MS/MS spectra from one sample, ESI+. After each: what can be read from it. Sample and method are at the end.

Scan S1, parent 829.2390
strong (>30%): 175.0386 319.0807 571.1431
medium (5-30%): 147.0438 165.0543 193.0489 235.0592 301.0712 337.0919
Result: Fragment formulas: 571.1431 C28H27O13+, 319.0807 C16H15O7+, 235.0592 C12H11O5+, 193.0489 C10H9O4+, 175.0386 C10H7O3+, 147.0438 C9H7O2+. [M+H]+ of C36H44O22; a weak lead is CC(=O)OCC1=CC(O)C2C(C(=O)OC3C(OC4OC=C5C(=O)OC6C=C(COC(C)=O)C4C56)OC(CO)C(O)C3O)=COC(OC3OC(CO)C(O)C(O)C3O)C12 or something close to it. Likely class: Organooxygen compounds. Elutes at 4.3 min.
Chance of each structure for C36H44O22 [M+H]+: CC(=O)OCC1=CC(O)C2C(C(=O)OC3C(OC4OC=C5C(=O)OC6C=C(COC(C)=O)C4C56)OC(CO)C(O)C3O)=COC(OC3OC(CO)C(O)C(O)C3O)C12: 34%; CC(=O)OCC1=CC(O)C2C(C(=O)OCC3OC(OC4OC=C5C(=O)OC6C=C(COC(C)=O)C4C56)C(O)C(O)C3O)=COC(OC3OC(CO)C(O)C(O)C3O)C12: 21%; other: 45%

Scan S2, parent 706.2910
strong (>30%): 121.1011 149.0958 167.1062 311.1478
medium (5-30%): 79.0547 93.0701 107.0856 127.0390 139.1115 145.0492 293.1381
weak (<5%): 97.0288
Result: Main product ions: 311.1478 C16H23O6+, 293.1381 C16H21O5+, 167.1062 C10H15O2+, 149.0958 C10H13O+, 121.1011 C9H13+, 93.0701 C7H9+. C31H48NO17+; most likely C31H44O17 as [M+NH4]+. No structure assigned. Elutes at 4.4 min.

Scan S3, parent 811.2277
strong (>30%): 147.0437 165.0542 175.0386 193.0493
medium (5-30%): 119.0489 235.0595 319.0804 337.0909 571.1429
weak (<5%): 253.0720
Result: Peaks explained: 193.0493 C10H9O4+, 175.0386 C10H7O3+, 147.0437 C9H7O2+. Ion formula probably C36H43O21+. Elutes at 4.5 min.

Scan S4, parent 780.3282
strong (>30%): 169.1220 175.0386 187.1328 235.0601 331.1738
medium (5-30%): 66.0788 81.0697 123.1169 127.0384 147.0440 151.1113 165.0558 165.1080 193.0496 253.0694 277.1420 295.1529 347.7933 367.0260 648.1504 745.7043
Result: Fragments with one fitting formula: 169.1220 C10H17O2+, 151.1113 C10H15O+, 127.0384 C6H7O3+, 123.1169 C9H15+, 81.0697 C6H9+. Elutes at 4.6 min.

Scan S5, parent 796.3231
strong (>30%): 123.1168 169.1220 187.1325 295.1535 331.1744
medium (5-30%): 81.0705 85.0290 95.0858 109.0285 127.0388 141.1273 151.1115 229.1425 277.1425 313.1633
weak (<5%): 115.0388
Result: Fragments with one fitting formula: 169.1220 C10H17O2+, 151.1115 C10H15O+, 127.0388 C6H7O3+, 123.1168 C9H15+, 109.0285 C6H5O2+. Elutes at 4.7 min.

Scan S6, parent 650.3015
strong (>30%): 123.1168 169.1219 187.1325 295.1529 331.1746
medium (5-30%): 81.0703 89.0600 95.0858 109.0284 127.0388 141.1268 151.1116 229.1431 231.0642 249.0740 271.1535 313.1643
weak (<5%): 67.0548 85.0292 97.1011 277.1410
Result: Tentative formulas, best first: C29H48NO15+ (score 0.85, explains 92%). If right, neutral C29H44O15, [M+NH4]+. If C29H48NO15+: main product ions: 187.1325 C10H19O3+, 169.1219 C10H17O2+, 123.1168 C9H15+. Elutes at 4.7 min.

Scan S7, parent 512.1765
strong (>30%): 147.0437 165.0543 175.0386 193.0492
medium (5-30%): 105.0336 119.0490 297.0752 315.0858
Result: Fragment formulas: 193.0492 C10H9O4+, 175.0386 C10H7O3+, 165.0543 C9H9O3+, 147.0437 C9H7O2+. [M+NH4]+ of C23H26O12; a weak lead is O=C(O)C1=COC(OC2OC(CO)C(O)C(O)C2O)C2C(COC(=O)c3ccccc3)=CCC12O or something close to it. Elutes at 4.7 min.
Chance of each structure for C23H26O12 [M+NH4]+: O=C(O)C1=COC(OC2OC(CO)C(O)C(O)C2O)C2C(COC(=O)c3ccccc3)=CCC12O: 20%; O=C(O)C1=COC(OC2OC(CO)C(O)C(O)C2O)C2C(COC(=O)c3ccccc3)=CC(O)C12: 18%; other: 62%

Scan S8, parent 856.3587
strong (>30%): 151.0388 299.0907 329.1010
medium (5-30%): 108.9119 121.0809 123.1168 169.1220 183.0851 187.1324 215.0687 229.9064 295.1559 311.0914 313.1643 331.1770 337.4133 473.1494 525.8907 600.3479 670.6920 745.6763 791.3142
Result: Fragments with one fitting formula: 169.1220 C10H17O2+, 123.1168 C9H15+. Elutes at 4.8 min.

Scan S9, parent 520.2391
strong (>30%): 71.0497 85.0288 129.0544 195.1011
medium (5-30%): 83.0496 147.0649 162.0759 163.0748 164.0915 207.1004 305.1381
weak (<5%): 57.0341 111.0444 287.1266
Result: Fragments: 195.1011 C11H15O3+, 85.0288 C4H5O2+. [M+NH4]+ of C23H34O12; a weak lead is C=CCc1cc(OC)c(OC2OC(COC3OC(C)C(O)C(O)C3O)C(O)C(O)C2O)c(OC)c1 or something close to it. Elutes at 4.8 min.
Chance of each structure for C23H34O12 [M+NH4]+: C=CCc1cc(OC)c(OC2OC(COC3OC(C)C(O)C(O)C3O)C(O)C(O)C2O)c(OC)c1: 38%; other: 62%

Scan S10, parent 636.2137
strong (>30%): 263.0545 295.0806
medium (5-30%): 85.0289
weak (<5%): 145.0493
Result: C26H38NO17+; most likely C26H34O17 as [M+NH4]+. No structure assigned. This ion alone may not settle the call. Elutes at 4.9 min.

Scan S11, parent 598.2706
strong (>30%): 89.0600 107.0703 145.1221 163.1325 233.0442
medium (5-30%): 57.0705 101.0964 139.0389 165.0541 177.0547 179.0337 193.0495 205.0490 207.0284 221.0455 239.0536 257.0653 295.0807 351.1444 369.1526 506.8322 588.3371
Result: Fragments with one fitting formula: 163.1325 C8H19O3+, 145.1221 C8H17O2+, 139.0389 C7H7O3+, 107.0703 C4H11O3+, 89.0600 C4H9O2+. Commonly read as 89.0600 (polyethylene glycol unit), though other structures fit. Elutes at 5.0 min.

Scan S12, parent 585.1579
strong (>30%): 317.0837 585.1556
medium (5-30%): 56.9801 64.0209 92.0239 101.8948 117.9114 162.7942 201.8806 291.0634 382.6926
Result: Ion formula probably C27H30NaO13+. Elutes at 5.1 min.

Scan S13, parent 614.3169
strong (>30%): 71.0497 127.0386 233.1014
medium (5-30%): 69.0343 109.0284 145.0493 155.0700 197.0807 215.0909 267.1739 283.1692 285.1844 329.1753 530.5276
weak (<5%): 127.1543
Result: Ion formula probably C30H48NO12+. A better scan would help confirm this. Elutes at 5.1 min.
Chance of each structure for C30H44O12 [M+NH4]+: CCCC(=O)OC1CC(C)=CC2OC(O)C3(C)OC23C(OC(C)=O)C2C(C)C(O)CC(OC(C)=O)C2(C)C1OC(C)=O: 19%; CCCC(=O)OC1CC(C)=CC2OC(=O)C(C)C2(O)C(OC(C)=O)C2C(C)C(O)CC(OC(C)=O)C2(C)C1OC(C)=O: 18%; other: 63%

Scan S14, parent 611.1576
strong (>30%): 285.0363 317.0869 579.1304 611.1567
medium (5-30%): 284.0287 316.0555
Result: Mass differences fit CH4O to 579.1304. Tentative formulas, best first: C25H32NaO16+ (score 0.75, explains 83%). If right, neutral C25H32O16, [M+Na]+. If C25H32NaO16+: main product ions: 579.1304 C24H28NaO15+, 317.0869 C13H17O9+, 285.0363 C13H10NaO6+. Elutes at 5.1 min.

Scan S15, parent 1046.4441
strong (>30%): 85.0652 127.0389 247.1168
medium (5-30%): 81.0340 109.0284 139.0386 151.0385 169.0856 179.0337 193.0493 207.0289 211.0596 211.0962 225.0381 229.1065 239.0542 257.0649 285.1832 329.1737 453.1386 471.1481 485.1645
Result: Ion formula probably C48H72NO24+. This ion alone may not settle the call. Elutes at 5.1 min.

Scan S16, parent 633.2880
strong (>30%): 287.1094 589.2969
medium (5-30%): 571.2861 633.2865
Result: Mass differences fit CO2 to 589.2969. Fragments: 589.2969 C30H46NaO10+, 571.2861 C30H44NaO9+, 287.1094 C11H20NaO7+. [M+Na]+ of C31H46O12; a weak lead is 3',4'-Didesulfo-4-carboxyatractyloside, C=C1C2CCC3C4(C)CC(OC5OC(CO)C(O)C(O)C5OC(=O)CC(C)C)CC(C(=O)O)(C(=O)O)C4CCC3(C2)C1O or something close to it. Elutes at 5.3 min.
Chance of each structure for C31H46O12 [M+Na]+: 3',4'-Didesulfo-4-carboxyatractyloside, C=C1C2CCC3C4(C)CC(OC5OC(CO)C(O)C(O)C5OC(=O)CC(C)C)CC(C(=O)O)(C(=O)O)C4CCC3(C2)C1O: 39%; other: 61%

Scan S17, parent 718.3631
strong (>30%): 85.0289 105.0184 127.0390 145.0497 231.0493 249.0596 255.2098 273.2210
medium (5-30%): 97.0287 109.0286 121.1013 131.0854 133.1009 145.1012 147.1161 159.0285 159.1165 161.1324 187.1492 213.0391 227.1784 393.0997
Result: Peaks explained: 255.2098 C19H27+, 231.0493 C9H11O7+, 127.0390 C6H7O3+, 105.0184 C3H5O4+. Ion formula probably C34H56NO15+. Elutes at 5.3 min.

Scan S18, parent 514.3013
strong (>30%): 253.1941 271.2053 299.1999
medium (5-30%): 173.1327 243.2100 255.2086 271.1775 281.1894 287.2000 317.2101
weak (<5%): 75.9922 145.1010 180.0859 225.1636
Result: Main product ions: 317.2101 C20H29O3+, 287.2000 C19H27O2+, 281.1894 C20H25O+, 271.2053 C19H27O+, 253.1941 C19H25+, 173.1327 C13H17+. C26H44NO9+; most likely C26H40O9 as [M+NH4]+. No structure assigned. Likely class: Prenol lipids. Elutes at 5.5 min.

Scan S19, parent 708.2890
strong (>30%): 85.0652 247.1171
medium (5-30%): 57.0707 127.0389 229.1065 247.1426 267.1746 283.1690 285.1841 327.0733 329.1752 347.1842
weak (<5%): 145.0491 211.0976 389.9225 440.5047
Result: Main product ions: 247.1171 C11H19O6+, 85.0652 C5H9O+. [M+NH4]+ of C31H46O15S; a weak lead is C=C1C2CCC3C4(C)CC(OC5OC(CO)C(O)C(OS(=O)(=O)O)C5OC(=O)CC(C)C)CC(C(=O)O)(C(=O)O)C4CCC3(C2)C1O or something close to it. Elutes at 5.6 min.
Chance of each structure for C31H46O15S [M+NH4]+: C=C1C2CCC3C4(C)CC(OC5OC(CO)C(O)C(OS(=O)(=O)O)C5OC(=O)CC(C)C)CC(C(=O)O)(C(=O)O)C4CCC3(C2)C1O: 12%; other: 88%

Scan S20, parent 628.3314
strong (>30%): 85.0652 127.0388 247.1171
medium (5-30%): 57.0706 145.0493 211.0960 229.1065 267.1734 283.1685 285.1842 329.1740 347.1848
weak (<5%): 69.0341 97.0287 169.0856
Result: Peaks explained: 285.1842 C19H25O2+, 247.1171 C11H19O6+, 229.1065 C11H17O5+, 127.0388 C6H7O3+, 85.0652 C5H9O+, 57.0706 C4H9+. [M+NH4]+ of C31H46O12; a weak lead is 3',4'-Didesulfo-4-carboxyatractyloside, C=C1C2CCC3C4(C)CC(OC5OC(CO)C(O)C(O)C5OC(=O)CC(C)C)CC(C(=O)O)(C(=O)O)C4CCC3(C2)C1O or something close to it. Likely class: Prenol lipids. Elutes at 5.7 min.
Chance of each structure for C31H46O12 [M+NH4]+: 3',4'-Didesulfo-4-carboxyatractyloside, C=C1C2CCC3C4(C)CC(OC5OC(CO)C(O)C(O)C5OC(=O)CC(C)C)CC(C(=O)O)(C(=O)O)C4CCC3(C2)C1O: 52%; other: 48%

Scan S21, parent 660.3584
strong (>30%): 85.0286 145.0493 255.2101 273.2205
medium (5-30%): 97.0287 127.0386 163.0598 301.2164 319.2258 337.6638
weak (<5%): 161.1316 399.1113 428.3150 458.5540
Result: Fragments: 273.2205 C19H29O+, 255.2101 C19H27+, 145.0493 C6H9O4+, 85.0286 C4H5O2+. Likely Steviolbioside, C=C1CC23CCC4C(C)(C(=O)O)CCCC4(C)C2CCC1(OC1OC(CO)C(O)C(O)C1OC1OC(CO)C(O)C(O)C1O)C3 or a close isomer (C32H50O13, [M+NH4]+). Elutes at 6.4 min.
Chance of each structure for C32H50O13 [M+NH4]+: Steviolbioside, C=C1CC23CCC4C(C)(C(=O)O)CCCC4(C)C2CCC1(OC1OC(CO)C(O)C(O)C1OC1OC(CO)C(O)C(O)C1O)C3: 30%; C=C1CC2C3CC4C(CCCC4(C)C(=O)O)C2C(C)CC1(OC1OC(CO)C(O)C(O)C1OC1OC(CO)C(O)C(O)C1O)C3: 5%; other: 65%

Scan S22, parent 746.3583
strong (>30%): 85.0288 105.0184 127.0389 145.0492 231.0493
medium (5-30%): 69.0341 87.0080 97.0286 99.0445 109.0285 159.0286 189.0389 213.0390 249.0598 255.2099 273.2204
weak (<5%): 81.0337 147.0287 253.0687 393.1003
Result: Peaks explained: 127.0389 C6H7O3+, 105.0184 C3H5O4+, 85.0288 C4H5O2+. [M+NH4]+ of C35H52O16; a weak lead is C=C1CC23CCC4C(C)(C(=O)OC5OC(COC(=O)CC(=O)O)C(O)C(O)C5O)CCCC4(C)C2CCC1(OC1OC(CO)C(O)C(O)C1O)C3 or something close to it. Elutes at 6.6 min.
Chance of each structure for C35H52O16 [M+NH4]+: C=C1CC23CCC4C(C)(C(=O)OC5OC(COC(=O)CC(=O)O)C(O)C(O)C5O)CCCC4(C)C2CCC1(OC1OC(CO)C(O)C(O)C1O)C3: 42%; other: 58%

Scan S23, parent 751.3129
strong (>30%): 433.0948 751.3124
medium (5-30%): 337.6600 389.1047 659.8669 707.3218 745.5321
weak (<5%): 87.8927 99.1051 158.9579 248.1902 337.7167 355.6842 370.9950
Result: Mass differences fit CO2 to 707.3218. Main product ions: 707.3218 C34H52NaO14+, 433.0948 C15H22NaO13+, 389.1047 C14H22NaO11+. Ion formula probably C35H52NaO16+. Elutes at 6.6 min.

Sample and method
Organism or sample type: Pentas
Mass spectrometer: Orbitrap Fusion
Sample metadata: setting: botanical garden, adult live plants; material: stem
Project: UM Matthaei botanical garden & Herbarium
Keywords: Plant peptides
